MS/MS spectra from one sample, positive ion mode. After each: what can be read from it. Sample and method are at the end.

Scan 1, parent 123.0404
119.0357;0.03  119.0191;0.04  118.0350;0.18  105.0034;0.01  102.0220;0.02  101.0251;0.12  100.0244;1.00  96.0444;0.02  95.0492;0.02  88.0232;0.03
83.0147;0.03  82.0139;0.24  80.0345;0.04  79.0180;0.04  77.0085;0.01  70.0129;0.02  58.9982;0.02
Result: Likely magnesium adduct ion: MgC4H7N2O+. Confidence 0.60. It comes off at 12 s.

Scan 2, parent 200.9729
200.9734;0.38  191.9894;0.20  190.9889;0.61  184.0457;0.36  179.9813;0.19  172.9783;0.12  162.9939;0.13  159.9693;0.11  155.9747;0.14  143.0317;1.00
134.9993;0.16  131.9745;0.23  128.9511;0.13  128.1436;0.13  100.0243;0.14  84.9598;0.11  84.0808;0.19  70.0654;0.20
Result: Likely calcium adduct ion: CaC8H3NO3+. A better scan would help confirm this. Confidence 0.91. It comes off at 12 s.

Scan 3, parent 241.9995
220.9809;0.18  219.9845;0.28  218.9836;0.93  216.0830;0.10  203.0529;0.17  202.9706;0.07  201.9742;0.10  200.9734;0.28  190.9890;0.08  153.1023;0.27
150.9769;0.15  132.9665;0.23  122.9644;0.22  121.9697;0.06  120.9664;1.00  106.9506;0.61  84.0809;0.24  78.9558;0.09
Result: Reads as inorganic or metal-containing ion. Confidence 0.80. It comes off at 14 s.

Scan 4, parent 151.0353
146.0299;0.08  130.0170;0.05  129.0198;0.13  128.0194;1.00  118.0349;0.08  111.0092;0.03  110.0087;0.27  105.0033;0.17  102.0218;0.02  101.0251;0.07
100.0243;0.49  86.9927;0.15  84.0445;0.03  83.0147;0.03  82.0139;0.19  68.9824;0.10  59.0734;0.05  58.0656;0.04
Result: Likely magnesium adduct ion: MgC5H7N2O2+. Confidence 0.79. It comes off at 14 s.

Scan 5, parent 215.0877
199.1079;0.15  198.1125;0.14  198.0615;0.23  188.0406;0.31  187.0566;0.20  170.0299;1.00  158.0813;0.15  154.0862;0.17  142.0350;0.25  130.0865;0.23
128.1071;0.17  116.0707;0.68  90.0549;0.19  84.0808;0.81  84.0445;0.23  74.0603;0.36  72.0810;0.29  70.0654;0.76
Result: Losses from the precursor: NH3 to 198.0615, C2H4 to 187.0566, C2H7N to 170.0299. Formula: undetermined. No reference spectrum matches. It comes off at 15 s.

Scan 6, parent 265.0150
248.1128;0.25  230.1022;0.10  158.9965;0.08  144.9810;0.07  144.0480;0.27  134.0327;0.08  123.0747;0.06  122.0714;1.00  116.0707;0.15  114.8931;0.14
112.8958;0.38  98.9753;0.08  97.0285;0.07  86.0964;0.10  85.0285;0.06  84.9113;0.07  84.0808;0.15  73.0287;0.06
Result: Likely calcium adduct ion: CaC12H10O3Na+. A better scan would help confirm this. Confidence 0.72. It comes off at 15 s.

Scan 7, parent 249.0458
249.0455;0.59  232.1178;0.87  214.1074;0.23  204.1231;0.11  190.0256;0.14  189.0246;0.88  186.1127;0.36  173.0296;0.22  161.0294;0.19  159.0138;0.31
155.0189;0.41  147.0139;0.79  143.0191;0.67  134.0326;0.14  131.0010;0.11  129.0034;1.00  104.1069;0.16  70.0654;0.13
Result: Losses from the precursor: C2H4O2 to 189.0246. Formula: undetermined. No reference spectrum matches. It comes off at 15 s.

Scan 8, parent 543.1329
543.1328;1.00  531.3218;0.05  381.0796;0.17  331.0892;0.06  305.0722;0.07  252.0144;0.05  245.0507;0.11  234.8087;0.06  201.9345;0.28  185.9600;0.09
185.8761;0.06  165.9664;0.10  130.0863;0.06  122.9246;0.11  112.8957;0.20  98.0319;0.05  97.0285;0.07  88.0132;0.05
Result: Losses from the precursor: C6H10O5 to 381.0796. Low-mass fragments fit 130.0863 C6H12NO2+, 97.0285 C5H5O2+. Formula: undetermined. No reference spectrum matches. It comes off at 15 s.

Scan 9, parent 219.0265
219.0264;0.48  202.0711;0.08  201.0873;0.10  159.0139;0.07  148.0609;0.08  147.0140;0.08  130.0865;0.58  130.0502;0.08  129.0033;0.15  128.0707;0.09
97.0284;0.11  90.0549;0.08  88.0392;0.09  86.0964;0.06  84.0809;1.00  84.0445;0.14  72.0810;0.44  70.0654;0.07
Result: Low-mass fragments fit 130.0502 C5H8NO3+, 97.0284 C5H5O2+, 90.0549 C3H8NO2+, 88.0392 C3H6NO2+, 84.0445 C4H6NO+, 70.0654 C4H8N+. Formula: undetermined. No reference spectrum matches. It comes off at 15 s.

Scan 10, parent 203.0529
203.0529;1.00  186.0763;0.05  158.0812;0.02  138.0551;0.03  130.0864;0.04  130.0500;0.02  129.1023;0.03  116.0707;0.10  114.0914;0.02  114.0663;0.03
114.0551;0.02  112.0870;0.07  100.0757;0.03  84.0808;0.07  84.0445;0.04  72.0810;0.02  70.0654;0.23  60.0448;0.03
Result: Low-mass fragments fit 138.0551 C7H8NO2+, 130.0500 C5H8NO3+, 84.0445 C4H6NO+, 60.0448 C2H6NO+. Commonly read as 84.0445 (glutamate or glutamine fragment), though other structures fit. Formula: undetermined. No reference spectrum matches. It comes off at 16 s.

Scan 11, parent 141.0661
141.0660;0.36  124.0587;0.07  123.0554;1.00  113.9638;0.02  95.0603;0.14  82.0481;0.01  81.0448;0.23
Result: Tentatively imidazole propionate, O=C(O)CCc1c[nH]cn1 (C6H8N2O2, [M+H]+). Class: Azoles. Confidence 0.53. It comes off at 16 s.
Peak formulas, by exact mass: 141.0660 = precursor | 123.0554 = C6H7N2O+ (H2O lost) | 95.0603 = C5H7N2+ (CH2O2 lost) | 81.0448 = C4H5N2+ (C2H4O2 lost)
Chance of each structure for C6H8N2O2 [M+H]+: imidazole propionate, O=C(O)CCc1c[nH]cn1: 0.53 | 2-(1,2-dihydropyrazin-2-yl)acetic acid, O=C(O)CC1C=NC=CN1: 0.05 | not listed: 0.42

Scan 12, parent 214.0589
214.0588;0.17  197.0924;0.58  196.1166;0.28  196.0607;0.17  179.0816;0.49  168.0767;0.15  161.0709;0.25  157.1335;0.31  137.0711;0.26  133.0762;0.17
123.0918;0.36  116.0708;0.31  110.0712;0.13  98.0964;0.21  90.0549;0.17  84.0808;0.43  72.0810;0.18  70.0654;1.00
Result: Best ion formula, uncertain: C6H13KN3O3+. A better scan would help confirm this. It comes off at 17 s.

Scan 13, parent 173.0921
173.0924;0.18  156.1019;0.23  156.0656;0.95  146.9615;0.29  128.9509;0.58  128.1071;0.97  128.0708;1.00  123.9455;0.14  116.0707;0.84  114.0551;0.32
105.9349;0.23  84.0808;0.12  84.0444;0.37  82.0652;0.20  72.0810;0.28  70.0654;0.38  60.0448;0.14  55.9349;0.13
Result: C7H13N2O3+; most likely C7H12N2O3 as [M+H]+. No structure assigned. Confidence 0.76. It comes off at 19 s.
Peak formulas, by exact mass: 173.0924 = precursor | 156.0656 = C7H10NO3+ (NH3 lost) | 128.0708 = C6H10NO2+ (CH3NO lost) | 116.0707 = C5H10NO2+ (C2H3NO lost) | 114.0551 = C5H8NO2+ (C2H5NO lost) | 84.0808 = C5H10N+ (C2H3NO3 lost) | 84.0444 = C4H6NO+ (C3H7NO2 lost) | 82.0652 = C5H8N+ (C2H5NO3 lost) | 72.0810 = C4H10N+ | 70.0654 = C4H8N+ | 60.0448 = C2H6NO+
Chance of each structure for C7H12N2O3 [M+H]+: Glycyl-L-proline, NCC(=O)N1CCCC1C(=O)O: 0.11 | not listed: 0.89

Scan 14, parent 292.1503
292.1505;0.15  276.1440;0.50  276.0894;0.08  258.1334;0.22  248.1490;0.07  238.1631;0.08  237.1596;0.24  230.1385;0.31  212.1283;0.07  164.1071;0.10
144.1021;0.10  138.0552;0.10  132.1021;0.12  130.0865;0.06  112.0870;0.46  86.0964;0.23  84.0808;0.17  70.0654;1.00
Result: Best ion formula, uncertain: C11H22N3O6+. This ion alone may not settle the call. Confidence 0.75. It comes off at 19 s.
Peak formulas, by exact mass: 292.1505 = precursor | 164.1071 = C10H14NO+ | 144.1021 = C7H14NO2+ | 138.0552 = C7H8NO2+ | 132.1021 = C6H14NO2+ | 130.0865 = C6H12NO2+ | 112.0870 = C5H10N3+ | 86.0964 = C5H12N+ | 84.0808 = C5H10N+ | 70.0654 = C4H8N+

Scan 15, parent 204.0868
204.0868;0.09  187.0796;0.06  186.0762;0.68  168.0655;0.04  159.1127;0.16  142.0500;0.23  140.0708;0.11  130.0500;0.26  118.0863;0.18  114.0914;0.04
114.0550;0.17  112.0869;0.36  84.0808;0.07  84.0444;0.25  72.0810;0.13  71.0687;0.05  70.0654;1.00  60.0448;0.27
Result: C8H14NO5+; most likely C8H13NO5 as [M+H]+. No structure assigned. Confidence 0.85. It comes off at 20 s.
Peak formulas, by exact mass: 204.0868 = precursor | 186.0762 = C8H12NO4+ (H2O lost) | 168.0655 = C8H10NO3+ (2 H2O lost) | 142.0500 = C6H8NO3+ (C2H6O2 lost) | 140.0708 = C7H10NO2+ (CH2O2 + H2O lost) | 130.0500 = C5H8NO3+ (C3H6O2 lost) | 118.0863 = C5H12NO2+ (C3H2O3 lost) | 114.0550 = C5H8NO2+ (C3H6O3 lost) | 84.0808 = C5H10N+ | 84.0444 = C4H6NO+ | 72.0810 = C4H10N+ | 70.0654 = C4H8N+ | 60.0448 = C2H6NO+

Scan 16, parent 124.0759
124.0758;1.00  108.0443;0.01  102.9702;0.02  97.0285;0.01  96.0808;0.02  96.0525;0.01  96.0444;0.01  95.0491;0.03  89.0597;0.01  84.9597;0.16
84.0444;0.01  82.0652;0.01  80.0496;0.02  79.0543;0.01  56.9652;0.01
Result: Ion formula C7H10NO+; adduct and structure open. A better scan would help confirm this. It comes off at 22 s.

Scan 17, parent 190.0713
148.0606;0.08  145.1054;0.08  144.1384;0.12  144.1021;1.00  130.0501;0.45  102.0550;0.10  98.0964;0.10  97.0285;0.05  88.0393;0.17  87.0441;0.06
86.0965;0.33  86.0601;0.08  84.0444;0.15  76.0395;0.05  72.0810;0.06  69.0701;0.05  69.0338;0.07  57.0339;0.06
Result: Ion formula C7H12NO5+; adduct and structure open. Class: Carboxylic acids and derivatives. Confidence 1.00. It comes off at 23 s.
Peak formulas, by exact mass: 148.0606 = C5H10NO4+ (C2H2O lost) | 130.0501 = C5H8NO3+ (C2H4O2 lost) | 102.0550 = C4H8NO2+ (C3H4O3 lost) | 97.0285 = C5H5O2+ (C2H7NO3 lost) | 88.0393 = C3H6NO2+ | 87.0441 = C4H7O2+ | 86.0601 = C4H8NO+ | 84.0444 = C4H6NO+ | 76.0395 = C2H6NO2+ | 72.0810 = C4H10N+ | 69.0701 = C5H9+ | 69.0338 = C4H5O+ | 57.0339 = C3H5O+

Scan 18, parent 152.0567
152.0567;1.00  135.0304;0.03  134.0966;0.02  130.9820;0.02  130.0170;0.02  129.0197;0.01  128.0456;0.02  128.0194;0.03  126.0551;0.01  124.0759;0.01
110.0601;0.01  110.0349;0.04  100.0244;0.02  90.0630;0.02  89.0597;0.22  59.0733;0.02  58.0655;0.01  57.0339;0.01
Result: Ion formula C5H6N5O+; adduct and structure open. It comes off at 23 s.

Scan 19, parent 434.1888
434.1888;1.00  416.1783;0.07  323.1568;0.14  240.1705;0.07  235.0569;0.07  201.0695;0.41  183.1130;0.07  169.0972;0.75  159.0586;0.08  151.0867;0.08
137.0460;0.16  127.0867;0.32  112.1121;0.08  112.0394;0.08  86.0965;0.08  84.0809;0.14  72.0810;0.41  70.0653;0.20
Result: C17H32N5O4S2+; most likely C17H31N5O4S2 as [M+H]+. No structure assigned. Class: Carboxylic acids and derivatives. Confidence 0.86. It comes off at 24 s.
Peak formulas, by exact mass: 434.1888 = precursor | 416.1783 = C17H30N5O3S2+ (H2O lost) | 323.1568 = C12H27N4O2S2+ | 240.1705 = C12H22N3O2+ | 183.1130 = C9H15N2O2+ | 169.0972 = C8H13N2O2+ | 159.0586 = C6H11N2OS+ | 151.0867 = C8H11N2O+ | 127.0867 = C6H11N2O+ | 112.1121 = C7H14N+ | 112.0394 = C5H6NO2+ | 86.0965 = C5H12N+ | 84.0809 = C5H10N+ | 72.0810 = C4H10N+ | 70.0653 = C4H8N+

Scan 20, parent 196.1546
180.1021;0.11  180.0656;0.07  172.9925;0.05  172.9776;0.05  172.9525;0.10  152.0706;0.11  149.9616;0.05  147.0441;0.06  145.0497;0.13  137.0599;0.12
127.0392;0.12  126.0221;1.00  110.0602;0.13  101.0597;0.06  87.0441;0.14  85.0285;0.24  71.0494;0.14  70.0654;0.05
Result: Formula: undetermined. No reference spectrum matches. It comes off at 25 s.

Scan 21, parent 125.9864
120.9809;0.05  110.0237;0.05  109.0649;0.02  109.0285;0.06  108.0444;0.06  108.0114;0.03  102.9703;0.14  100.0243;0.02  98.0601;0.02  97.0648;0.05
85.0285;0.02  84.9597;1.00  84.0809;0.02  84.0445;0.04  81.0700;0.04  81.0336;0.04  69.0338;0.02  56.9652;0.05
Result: Likely calcium adduct ion: CaC3H4NO2+. Confidence 0.65. It comes off at 26 s.

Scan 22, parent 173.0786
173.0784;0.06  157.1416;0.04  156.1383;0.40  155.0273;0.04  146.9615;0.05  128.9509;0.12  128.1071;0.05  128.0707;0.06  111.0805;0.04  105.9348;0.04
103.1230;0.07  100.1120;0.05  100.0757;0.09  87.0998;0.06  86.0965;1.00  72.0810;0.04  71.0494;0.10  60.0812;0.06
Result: Reads as inorganic or metal-containing ion. A better scan would help confirm this. Confidence 0.78. It comes off at 26 s.

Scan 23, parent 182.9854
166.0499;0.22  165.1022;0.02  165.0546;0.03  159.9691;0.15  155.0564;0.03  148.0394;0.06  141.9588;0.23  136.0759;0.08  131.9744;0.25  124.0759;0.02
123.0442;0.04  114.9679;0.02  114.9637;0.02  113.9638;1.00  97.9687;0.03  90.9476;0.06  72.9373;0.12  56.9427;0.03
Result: Reads as inorganic or metal-containing ion. Confidence 0.80. It comes off at 26 s.

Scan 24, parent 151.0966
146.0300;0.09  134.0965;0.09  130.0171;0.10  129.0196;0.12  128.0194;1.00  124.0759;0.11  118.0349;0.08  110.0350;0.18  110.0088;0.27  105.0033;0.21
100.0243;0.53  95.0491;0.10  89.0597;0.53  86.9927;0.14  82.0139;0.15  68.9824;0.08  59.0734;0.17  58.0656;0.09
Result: Ion formula C6H15O4+; adduct and structure open. Some main peaks are unassigned, so the spectrum may be mixed. It comes off at 26 s.

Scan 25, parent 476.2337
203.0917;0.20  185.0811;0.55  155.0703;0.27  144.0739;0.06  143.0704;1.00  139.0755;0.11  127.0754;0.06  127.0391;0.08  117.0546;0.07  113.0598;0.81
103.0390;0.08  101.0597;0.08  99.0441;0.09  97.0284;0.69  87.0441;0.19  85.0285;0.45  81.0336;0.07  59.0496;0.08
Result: C18H38NO13+; most likely C18H34O13 as [M+NH4]+. No structure assigned. Confidence 0.88. It comes off at 27 s.
Peak formulas, by exact mass: 203.0917 = C9H15O5+ | 185.0811 = C9H13O4+ | 155.0703 = C8H11O3+ | 143.0704 = C7H11O3+ | 139.0755 = C8H11O2+ | 127.0754 = C7H11O2+ | 127.0391 = C6H7O3+ | 117.0546 = C5H9O3+ | 113.0598 = C6H9O2+ | 103.0390 = C4H7O3+ | 101.0597 = C5H9O2+ | 99.0441 = C5H7O2+ | 97.0284 = C5H5O2+ | 87.0441 = C4H7O2+ | 85.0285 = C4H5O2+ | 81.0336 = C5H5O+ | 59.0496 = C3H7O+

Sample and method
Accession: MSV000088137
